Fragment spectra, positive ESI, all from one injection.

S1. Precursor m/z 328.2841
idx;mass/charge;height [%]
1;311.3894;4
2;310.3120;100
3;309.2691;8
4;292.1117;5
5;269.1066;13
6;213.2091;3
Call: Best ion formula, uncertain: C19H38NO3+. Some main peaks are unassigned, so the spectrum may be mixed. The spectrum may be mixed. It comes off at 68.9 min. CE 35.

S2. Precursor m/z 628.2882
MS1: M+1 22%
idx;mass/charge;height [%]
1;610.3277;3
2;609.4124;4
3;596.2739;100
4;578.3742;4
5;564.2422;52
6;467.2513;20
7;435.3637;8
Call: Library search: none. Tentative formulas, best first: C30H47NO11P+, score 0.36. It comes off at 63.0 min. CE 35.

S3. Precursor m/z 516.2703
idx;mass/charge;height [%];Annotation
1;499.3911;25;
2;498.2850;37;
3;454.3724;8;
4;387.3007;27;
5;370.3494;7;
6;369.3796;9;
7;336.2654;100;C19H34N3O2+
8;324.1744;19;C24H22N+
9;319.0519;12;
10;307.1766;6;C14H27O7+
Call: Best ion formula, uncertain: C27H38N3O7+. The spectrum may be mixed. It comes off at 67.5 min. CE 35.

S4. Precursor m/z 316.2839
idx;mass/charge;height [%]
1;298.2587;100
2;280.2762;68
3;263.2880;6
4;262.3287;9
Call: Best ion formula, uncertain: C18H38NO3+. A better scan would help confirm this. Some main peaks are unassigned, so the spectrum may be mixed. It comes off at 63.8 min. CE 35.

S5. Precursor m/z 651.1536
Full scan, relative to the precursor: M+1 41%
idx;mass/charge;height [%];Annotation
1;633.3293;4;
2;632.5746;4;
3;588.2336;5;
4;565.3093;5;
5;519.1163;62;
6;475.2467;3;
7;433.2234;7;
8;271.0667;100;C8H15O10+
Call: The ion is C29H31O17+. A better scan would help confirm this. It comes off at 63.9 min. CE 35.

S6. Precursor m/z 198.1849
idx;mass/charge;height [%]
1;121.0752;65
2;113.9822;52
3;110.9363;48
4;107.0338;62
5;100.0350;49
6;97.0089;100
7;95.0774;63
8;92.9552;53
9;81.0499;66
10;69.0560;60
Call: Best ion formula, uncertain: C12H24NO+. Some main peaks are unassigned, so the spectrum may be mixed. It comes off at 65.8 min. CE 35.

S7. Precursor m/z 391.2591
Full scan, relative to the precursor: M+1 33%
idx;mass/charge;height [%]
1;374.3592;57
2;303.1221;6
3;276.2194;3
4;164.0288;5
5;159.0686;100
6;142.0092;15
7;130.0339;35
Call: Best ion formula, uncertain: C22H35N2O4+. Some main peaks are unassigned, so the spectrum may be mixed. It comes off at 70.3 min. CE 35.

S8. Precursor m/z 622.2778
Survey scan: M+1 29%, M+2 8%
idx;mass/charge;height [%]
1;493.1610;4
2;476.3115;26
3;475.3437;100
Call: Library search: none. Tentative formulas, best first: C33H45KNO8+, score 0.09. It comes off at 69.1 min. CE 35.

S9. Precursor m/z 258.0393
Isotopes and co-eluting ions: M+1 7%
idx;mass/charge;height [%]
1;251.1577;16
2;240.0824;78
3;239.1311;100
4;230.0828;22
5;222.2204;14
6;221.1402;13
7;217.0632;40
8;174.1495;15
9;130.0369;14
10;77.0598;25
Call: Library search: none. Formula: undetermined. By mass alone: 77.0598 C3H9O2+. It comes off at 71.1 min. CE 35.

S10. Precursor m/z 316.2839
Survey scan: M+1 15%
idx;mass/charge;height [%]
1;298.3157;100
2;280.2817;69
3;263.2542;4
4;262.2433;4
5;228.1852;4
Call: Best ion formula, uncertain: C18H38NO3+. A better scan would help confirm this. Some main peaks are unassigned, so the spectrum may be mixed. It comes off at 64.6 min. CE 35.

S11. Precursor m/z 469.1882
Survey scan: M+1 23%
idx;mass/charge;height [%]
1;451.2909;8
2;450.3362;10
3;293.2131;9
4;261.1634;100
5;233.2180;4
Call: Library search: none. Tentative formulas, best first: C25H27F2N4OS+, score 0.23; C22H28F3N4O2S+, score 0.20. It comes off at 65.5 min. CE 35.

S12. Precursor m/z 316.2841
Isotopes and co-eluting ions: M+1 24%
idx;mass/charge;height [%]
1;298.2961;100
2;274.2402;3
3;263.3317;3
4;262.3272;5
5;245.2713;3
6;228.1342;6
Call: Best ion formula, uncertain: C18H38NO3+. A better scan would help confirm this. Some main peaks are unassigned, so the spectrum may be mixed. It comes off at 64.5 min. CE 35.

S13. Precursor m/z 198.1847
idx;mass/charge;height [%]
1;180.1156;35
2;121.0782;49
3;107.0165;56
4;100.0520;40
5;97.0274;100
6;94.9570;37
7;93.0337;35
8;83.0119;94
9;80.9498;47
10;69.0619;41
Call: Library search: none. Formula: undetermined. It comes off at 70.8 min. CE 35.

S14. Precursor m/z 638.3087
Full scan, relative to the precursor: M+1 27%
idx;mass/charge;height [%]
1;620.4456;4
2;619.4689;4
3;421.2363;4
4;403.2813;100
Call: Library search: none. Tentative formulas, best first: C37H45NNaO7+, score 0.15. It comes off at 71.0 min. CE 35.

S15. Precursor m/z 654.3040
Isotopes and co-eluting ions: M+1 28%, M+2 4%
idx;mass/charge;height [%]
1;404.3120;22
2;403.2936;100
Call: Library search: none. Formula: undetermined. It comes off at 69.8 min. CE 35.

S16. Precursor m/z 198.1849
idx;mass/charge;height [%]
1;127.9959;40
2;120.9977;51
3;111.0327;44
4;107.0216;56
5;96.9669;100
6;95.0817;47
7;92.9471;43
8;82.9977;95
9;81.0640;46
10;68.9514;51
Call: Best ion formula, uncertain: C12H24NO+. Some main peaks are unassigned, so the spectrum may be mixed. It comes off at 68.9 min. CE 35.

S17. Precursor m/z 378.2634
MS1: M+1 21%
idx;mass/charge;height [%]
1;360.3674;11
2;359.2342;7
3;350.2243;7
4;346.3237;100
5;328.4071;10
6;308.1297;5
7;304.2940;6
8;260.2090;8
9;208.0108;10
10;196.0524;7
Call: Best ion formula, uncertain: C22H36NO4+. Some main peaks are unassigned, so the spectrum may be mixed. It comes off at 63.6 min. CE 35.

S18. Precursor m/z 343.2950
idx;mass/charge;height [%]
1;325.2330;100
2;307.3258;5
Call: Best ion formula, uncertain: C19H39N2O3+. Some main peaks are unassigned, so the spectrum may be mixed. The spectrum may be mixed. It comes off at 65.8 min. CE 35.

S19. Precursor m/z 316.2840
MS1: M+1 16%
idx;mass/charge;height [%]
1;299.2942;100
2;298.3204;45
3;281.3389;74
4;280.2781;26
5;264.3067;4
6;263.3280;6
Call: Best ion formula, uncertain: C18H38NO3+. A better scan would help confirm this. Some main peaks are unassigned, so the spectrum may be mixed. It comes off at 64.6 min. CE 35.

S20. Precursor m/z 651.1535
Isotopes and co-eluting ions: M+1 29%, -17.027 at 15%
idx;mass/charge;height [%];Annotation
1;633.4575;5;
2;632.4027;6;
3;618.1129;3;
4;564.9811;4;
5;521.2636;4;
6;519.2830;52;
7;475.1801;4;
8;433.0966;5;
9;271.1537;100;C14H23O5+
10;184.0401;7;
Call: Best ion formula, uncertain: C27H32NaO17+. It comes off at 67.3 min. CE 35.

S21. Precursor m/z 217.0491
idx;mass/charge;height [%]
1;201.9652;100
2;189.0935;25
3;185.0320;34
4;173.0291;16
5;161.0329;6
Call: The ion is C12H9O4+. A better scan would help confirm this. Some main peaks are unassigned, so the spectrum may be mixed. It comes off at 67.5 min. CE 35.

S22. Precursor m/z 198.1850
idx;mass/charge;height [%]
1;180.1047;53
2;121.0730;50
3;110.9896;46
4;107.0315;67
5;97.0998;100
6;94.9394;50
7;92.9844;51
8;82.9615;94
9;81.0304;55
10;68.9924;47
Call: Best ion formula, uncertain: C12H24NO+. Some main peaks are unassigned, so the spectrum may be mixed. It comes off at 65.1 min. CE 35.

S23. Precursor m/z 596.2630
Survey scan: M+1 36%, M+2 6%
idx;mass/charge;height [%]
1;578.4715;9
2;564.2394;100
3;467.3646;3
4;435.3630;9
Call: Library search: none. Tentative formulas, best first: C36H38NO7+, score 0.08. It comes off at 67.0 min. CE 35.

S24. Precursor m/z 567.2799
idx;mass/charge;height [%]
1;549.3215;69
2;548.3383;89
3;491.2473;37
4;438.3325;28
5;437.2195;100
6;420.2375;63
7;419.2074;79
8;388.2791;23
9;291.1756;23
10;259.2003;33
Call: Best ion formula, uncertain: C29H43O11+. It comes off at 65.4 min. CE 35.

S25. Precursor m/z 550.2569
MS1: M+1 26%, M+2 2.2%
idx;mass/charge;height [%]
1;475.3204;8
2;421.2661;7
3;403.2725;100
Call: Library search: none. Tentative formulas, best first: C28H41NO8P+, score 0.24. It comes off at 71.5 min. CE 35.

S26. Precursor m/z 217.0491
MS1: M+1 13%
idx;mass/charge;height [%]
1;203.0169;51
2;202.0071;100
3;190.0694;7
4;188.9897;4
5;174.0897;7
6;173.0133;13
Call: Best ion formula, uncertain: C12H9O4+. A better scan would help confirm this. Some main peaks are unassigned, so the spectrum may be mixed. It comes off at 71.4 min. CE 35.

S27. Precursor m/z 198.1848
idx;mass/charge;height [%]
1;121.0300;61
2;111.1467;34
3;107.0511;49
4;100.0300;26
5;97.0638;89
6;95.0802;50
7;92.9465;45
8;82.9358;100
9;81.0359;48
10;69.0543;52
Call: Best ion formula, uncertain: C12H24NO+. Some main peaks are unassigned, so the spectrum may be mixed. It comes off at 67.0 min. CE 35.

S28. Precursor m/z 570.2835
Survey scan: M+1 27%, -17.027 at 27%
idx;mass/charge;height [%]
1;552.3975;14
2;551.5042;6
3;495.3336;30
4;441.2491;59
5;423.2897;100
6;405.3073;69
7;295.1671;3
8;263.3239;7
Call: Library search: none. Tentative formulas, best first: C28H45NO9P+, score 0.36. It comes off at 64.4 min. CE 35.

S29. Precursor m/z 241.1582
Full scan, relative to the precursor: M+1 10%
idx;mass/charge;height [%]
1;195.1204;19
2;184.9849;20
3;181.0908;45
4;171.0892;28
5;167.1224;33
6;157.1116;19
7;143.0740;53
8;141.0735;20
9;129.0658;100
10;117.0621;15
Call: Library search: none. Formula: undetermined. It comes off at 64.5 min. CE 35.

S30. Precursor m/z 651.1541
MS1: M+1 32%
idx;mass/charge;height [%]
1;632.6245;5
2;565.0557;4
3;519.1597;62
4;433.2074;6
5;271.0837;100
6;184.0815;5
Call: The ion is C29H31O17+. A better scan would help confirm this. It comes off at 68.0 min. CE 35.

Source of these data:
Listed for the study as a whole: Petroselinum crispum, blank sample
MS platform: LTQ-FT (Thermo Fisher Scientific)
Run details: organism: Petroselinum crispum; treatment: cultivation shelf grown; tissue: root; cultivar: Paramount
Title: LC-MS analysis of parsley
Accession: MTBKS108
